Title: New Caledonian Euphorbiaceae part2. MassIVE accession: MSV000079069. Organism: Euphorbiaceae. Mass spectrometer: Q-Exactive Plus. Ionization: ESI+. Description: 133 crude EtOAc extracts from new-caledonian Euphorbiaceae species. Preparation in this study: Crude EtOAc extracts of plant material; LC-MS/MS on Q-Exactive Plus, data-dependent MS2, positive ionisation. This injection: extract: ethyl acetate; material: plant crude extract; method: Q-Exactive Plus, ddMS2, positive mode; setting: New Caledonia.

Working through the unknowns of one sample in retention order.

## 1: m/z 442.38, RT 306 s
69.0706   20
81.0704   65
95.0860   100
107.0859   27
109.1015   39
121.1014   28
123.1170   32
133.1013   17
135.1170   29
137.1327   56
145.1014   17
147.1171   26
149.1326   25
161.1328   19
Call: Small ions: 161.1328 C12H17+, 149.1326 C11H17+, 147.1171 C11H15+, 145.1014 C11H13+, 137.1327 C10H17+, 135.1170 C10H15+, 133.1013 C10H13+, 123.1170 C9H15+, 109.1015 C8H13+, 107.0859 C8H11+, 95.0860 C7H11+, 81.0704 C6H9+, 69.0706 C5H9+. No confident formula. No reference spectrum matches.

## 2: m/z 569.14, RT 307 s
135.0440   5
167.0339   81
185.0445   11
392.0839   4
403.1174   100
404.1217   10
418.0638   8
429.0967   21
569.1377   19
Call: No confident formula. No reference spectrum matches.

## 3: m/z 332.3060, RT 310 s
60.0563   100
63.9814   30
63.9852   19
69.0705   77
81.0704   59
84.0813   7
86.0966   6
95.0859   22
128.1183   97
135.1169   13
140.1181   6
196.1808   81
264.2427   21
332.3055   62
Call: Small ions: 140.1181 C7H14N3+, 135.1169 C10H15+, 128.1183 C6H14N3+, 95.0859 C7H11+, 86.0966 C5H12N+, 84.0813 C5H10N+, 81.0704 C6H9+, 69.0705 C5H9+. No confident formula. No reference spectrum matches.

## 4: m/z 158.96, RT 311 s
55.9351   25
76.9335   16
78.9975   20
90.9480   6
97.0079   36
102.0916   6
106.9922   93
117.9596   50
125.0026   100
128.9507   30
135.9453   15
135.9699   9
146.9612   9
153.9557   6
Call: Likely calcium adduct ion: CaC4H2NO2Na+.

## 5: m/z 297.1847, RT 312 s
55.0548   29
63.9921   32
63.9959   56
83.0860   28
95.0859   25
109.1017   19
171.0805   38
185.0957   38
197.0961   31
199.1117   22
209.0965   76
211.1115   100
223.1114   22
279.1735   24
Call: Small ions: 109.1017 C8H13+, 95.0859 C7H11+, 83.0860 C6H11+, 55.0548 C4H7+. No confident formula. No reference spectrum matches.

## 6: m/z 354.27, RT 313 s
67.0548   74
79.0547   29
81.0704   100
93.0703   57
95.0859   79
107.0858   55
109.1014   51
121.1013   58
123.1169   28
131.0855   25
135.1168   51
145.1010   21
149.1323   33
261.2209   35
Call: Small ions: 149.1323 C11H17+, 145.1010 C11H13+, 135.1168 C10H15+, 131.0855 C10H11+, 123.1169 C9H15+, 109.1014 C8H13+, 107.0858 C8H11+, 95.0859 C7H11+, 93.0703 C7H9+, 81.0704 C6H9+, 79.0547 C6H7+, 67.0548 C5H7+. No confident formula. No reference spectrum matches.

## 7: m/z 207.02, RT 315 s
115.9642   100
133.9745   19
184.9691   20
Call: Likely inorganic or metal-containing ion.

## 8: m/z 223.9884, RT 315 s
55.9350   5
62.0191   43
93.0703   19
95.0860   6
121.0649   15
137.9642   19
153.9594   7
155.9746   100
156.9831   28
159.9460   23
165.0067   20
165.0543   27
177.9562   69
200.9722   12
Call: Likely inorganic or metal-containing ion.

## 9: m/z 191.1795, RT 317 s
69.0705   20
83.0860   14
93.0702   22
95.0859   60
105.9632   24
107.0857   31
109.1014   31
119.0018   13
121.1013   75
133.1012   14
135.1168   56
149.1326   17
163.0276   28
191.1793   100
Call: Small ions: 149.1326 C11H17+, 135.1168 C10H15+, 133.1012 C10H13+, 109.1014 C8H13+, 107.0857 C8H11+, 95.0859 C7H11+, 93.0702 C7H9+, 83.0860 C6H11+, 69.0705 C5H9+. No confident formula. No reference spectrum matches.

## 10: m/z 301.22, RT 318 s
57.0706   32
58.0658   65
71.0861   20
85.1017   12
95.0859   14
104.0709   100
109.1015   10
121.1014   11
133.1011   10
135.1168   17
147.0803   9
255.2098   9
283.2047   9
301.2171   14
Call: Small ions: 109.1015 C8H13+, 104.0709 C4H10NO2+, 95.0859 C7H11+, 85.1017 C6H13+, 71.0861 C5H11+. No confident formula. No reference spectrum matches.

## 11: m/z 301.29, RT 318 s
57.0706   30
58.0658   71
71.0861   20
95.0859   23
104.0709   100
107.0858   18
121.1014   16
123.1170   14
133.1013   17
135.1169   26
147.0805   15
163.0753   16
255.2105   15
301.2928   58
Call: Small ions: 135.1169 C10H15+, 133.1013 C10H13+, 123.1170 C9H15+, 107.0858 C8H11+, 95.0859 C7H11+, 71.0861 C5H11+. No confident formula. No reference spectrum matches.

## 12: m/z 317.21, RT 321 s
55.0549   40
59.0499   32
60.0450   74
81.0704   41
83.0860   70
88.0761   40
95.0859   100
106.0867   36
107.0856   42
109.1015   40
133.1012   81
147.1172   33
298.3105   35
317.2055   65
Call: Small ions: 147.1172 C11H15+, 133.1012 C10H13+, 109.1015 C8H13+, 107.0856 C8H11+, 106.0867 C4H12NO2+, 95.0859 C7H11+, 88.0761 C4H10NO+, 83.0860 C6H11+, 81.0704 C6H9+, 60.0450 C2H6NO+. No confident formula. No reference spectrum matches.

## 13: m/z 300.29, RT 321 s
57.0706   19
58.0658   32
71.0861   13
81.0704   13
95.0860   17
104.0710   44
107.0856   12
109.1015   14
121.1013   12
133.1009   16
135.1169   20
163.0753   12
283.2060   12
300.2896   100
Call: Small ions: 104.0710 C4H10NO2+, 95.0860 C7H11+, 81.0704 C6H9+, 71.0861 C5H11+, 58.0658 C3H8N+. No confident formula. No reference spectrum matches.

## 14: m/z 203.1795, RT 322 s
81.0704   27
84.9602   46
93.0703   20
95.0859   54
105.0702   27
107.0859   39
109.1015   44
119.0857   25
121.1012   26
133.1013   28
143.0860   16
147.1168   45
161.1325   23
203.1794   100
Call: Small ions: 161.1325 C12H17+, 147.1168 C11H15+, 133.1013 C10H13+, 119.0857 C9H11+, 109.1015 C8H13+, 107.0859 C8H11+, 105.0702 C8H9+, 95.0859 C7H11+, 93.0703 C7H9+, 81.0704 C6H9+. No confident formula. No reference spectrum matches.

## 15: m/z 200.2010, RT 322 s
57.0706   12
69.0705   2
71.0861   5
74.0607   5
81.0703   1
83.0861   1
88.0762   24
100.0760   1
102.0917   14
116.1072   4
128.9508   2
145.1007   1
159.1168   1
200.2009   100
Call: Small ions: 116.1072 C6H14NO+, 102.0917 C5H12NO+, 100.0760 C5H10NO+, 88.0762 C4H10NO+, 83.0861 C6H11+, 74.0607 C3H8NO+, 71.0861 C5H11+, 69.0705 C5H9+. No confident formula. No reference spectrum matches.

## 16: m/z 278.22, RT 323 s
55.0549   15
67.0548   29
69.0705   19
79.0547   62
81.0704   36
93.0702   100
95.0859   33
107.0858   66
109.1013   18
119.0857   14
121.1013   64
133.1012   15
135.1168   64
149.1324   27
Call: A weak lead: FA 18:3;O, C18H30O3, [M+H-H2O]+. What was isolated is the M+1 isotope of that ion.

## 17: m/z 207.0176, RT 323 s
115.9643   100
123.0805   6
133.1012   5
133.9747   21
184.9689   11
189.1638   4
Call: Likely inorganic or metal-containing ion. A better scan would help confirm this.

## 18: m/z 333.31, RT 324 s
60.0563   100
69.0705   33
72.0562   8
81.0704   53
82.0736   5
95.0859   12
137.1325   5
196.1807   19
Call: Likely formula C21H37N3 ([M+H]+, ion C21H38N3+). What was isolated is the M+1 isotope of that ion.

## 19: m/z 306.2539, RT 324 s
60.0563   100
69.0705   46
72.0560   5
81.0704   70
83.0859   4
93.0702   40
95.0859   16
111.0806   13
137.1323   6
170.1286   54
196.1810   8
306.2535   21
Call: Small ions: 170.1286 C8H16N3O+, 137.1323 C10H17+, 111.0806 C7H11O+, 95.0859 C7H11+, 93.0702 C7H9+, 81.0704 C6H9+, 72.0560 C2H6N3+, 69.0705 C5H9+. No confident formula. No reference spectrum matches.

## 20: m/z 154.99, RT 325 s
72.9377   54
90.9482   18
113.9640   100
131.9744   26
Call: Likely inorganic or metal-containing ion.

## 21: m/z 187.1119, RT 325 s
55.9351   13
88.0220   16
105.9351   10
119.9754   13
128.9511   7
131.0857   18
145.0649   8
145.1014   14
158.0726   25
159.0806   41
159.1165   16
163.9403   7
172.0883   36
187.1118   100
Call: Small ions: 159.1165 C12H15+, 145.1014 C11H13+, 131.0857 C10H11+. No confident formula. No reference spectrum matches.

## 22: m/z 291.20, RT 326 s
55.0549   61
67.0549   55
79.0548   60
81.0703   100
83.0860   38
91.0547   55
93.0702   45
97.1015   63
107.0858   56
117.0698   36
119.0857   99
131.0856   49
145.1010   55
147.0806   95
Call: Small ions: 97.1015 C7H13+, 91.0547 C7H7+, 83.0860 C6H11+, 81.0703 C6H9+, 79.0548 C6H7+, 67.0549 C5H7+, 55.0549 C4H7+. Possible markers: 91.0547 (benzyl or tropylium). No confident formula. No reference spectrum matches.

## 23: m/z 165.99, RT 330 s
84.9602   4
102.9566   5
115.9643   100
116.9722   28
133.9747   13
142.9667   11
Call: Likely inorganic or metal-containing ion.

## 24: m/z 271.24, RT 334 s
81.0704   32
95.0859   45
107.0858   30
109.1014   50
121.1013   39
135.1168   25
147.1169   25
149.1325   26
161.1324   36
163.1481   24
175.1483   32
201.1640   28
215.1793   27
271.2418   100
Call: Small ions: 163.1481 C12H19+, 161.1324 C12H17+, 149.1325 C11H17+, 135.1168 C10H15+, 109.1014 C8H13+, 107.0858 C8H11+, 95.0859 C7H11+, 81.0704 C6H9+. No confident formula. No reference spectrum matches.

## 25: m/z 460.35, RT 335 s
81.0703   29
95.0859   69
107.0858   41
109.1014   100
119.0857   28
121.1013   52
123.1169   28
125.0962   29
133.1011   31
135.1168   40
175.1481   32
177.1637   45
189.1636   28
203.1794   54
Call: The ion is C29H47O4+. What was isolated is the M+1 isotope of that ion.

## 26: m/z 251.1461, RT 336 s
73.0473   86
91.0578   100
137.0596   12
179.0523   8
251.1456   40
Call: Likely metal adduct ion.

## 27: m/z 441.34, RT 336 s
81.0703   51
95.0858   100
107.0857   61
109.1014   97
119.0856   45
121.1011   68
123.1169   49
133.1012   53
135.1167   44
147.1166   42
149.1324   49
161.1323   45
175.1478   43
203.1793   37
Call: Small ions: 161.1323 C12H17+, 149.1324 C11H17+, 147.1166 C11H15+, 135.1167 C10H15+, 133.1012 C10H13+, 123.1169 C9H15+, 119.0856 C9H11+, 109.1014 C8H13+, 107.0857 C8H11+, 95.0858 C7H11+, 81.0703 C6H9+. No confident formula. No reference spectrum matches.

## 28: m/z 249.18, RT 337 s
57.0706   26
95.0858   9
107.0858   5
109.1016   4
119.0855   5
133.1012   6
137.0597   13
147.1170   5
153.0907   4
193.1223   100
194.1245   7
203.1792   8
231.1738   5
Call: No confident formula. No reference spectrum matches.

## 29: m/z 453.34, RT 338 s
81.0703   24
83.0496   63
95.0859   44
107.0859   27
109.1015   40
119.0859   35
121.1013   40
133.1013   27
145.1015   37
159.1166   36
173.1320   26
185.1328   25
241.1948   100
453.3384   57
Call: Small ions: 159.1166 C12H15+, 145.1015 C11H13+, 133.1013 C10H13+, 119.0859 C9H11+, 109.1015 C8H13+, 107.0859 C8H11+, 95.0859 C7H11+, 83.0496 C5H7O+, 81.0703 C6H9+. No confident formula. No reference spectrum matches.
